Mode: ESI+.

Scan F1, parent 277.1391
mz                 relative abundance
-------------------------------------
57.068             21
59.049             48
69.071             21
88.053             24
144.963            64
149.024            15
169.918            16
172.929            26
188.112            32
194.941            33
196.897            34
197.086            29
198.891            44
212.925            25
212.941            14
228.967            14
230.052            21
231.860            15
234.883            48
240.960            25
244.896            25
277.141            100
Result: No formula scored well. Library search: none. RT = 816 s

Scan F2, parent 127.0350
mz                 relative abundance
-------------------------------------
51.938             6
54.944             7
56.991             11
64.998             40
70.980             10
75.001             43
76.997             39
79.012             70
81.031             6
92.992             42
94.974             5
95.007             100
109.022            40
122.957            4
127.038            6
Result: Probably not a sample metabolite as such: magnesium adduct ion, MgC3H7N2O2+. Estimated probability 0.71. RT = 817 s

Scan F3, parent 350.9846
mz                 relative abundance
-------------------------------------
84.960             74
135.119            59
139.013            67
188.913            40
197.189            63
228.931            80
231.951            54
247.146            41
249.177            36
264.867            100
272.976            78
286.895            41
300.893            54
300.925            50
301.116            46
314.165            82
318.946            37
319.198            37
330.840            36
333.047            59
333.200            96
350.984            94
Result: No formula scored well. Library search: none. RT = 815 s

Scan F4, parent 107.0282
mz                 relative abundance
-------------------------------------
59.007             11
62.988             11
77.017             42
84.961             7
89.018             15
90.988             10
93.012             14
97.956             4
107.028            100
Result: Precursor loses H2O to 89.018, CH2O to 77.017. No formula scored well. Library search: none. RT = 814 s

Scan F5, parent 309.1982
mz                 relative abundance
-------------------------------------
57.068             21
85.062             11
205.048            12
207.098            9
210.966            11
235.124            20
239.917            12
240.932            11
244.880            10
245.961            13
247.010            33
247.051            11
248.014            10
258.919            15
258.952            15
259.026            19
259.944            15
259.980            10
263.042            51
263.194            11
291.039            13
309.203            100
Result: Precursor loses CH2O2 to 263.194. No formula scored well. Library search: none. RT = 812 s

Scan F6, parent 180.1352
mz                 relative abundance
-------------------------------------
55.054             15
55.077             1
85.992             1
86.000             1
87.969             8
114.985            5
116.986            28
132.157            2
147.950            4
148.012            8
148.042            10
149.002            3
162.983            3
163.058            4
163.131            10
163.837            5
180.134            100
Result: Ion formula C9H19NNaO+; adduct and structure open. Another ion of the same compound would help confirm this. RT = 816 s

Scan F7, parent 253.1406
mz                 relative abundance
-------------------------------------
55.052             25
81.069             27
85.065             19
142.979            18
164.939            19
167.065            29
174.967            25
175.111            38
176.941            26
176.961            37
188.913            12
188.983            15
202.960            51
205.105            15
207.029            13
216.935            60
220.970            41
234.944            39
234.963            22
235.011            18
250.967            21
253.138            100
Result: No formula scored well. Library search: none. RT = 818 s

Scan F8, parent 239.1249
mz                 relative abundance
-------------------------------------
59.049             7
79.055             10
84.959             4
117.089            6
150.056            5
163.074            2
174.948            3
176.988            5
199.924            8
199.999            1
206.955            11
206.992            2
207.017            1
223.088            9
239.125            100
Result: No formula scored well. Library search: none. RT = 815 s

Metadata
MS platform: 6545 Q-TOF LC/MS
This injection: run type: blank
Dataset: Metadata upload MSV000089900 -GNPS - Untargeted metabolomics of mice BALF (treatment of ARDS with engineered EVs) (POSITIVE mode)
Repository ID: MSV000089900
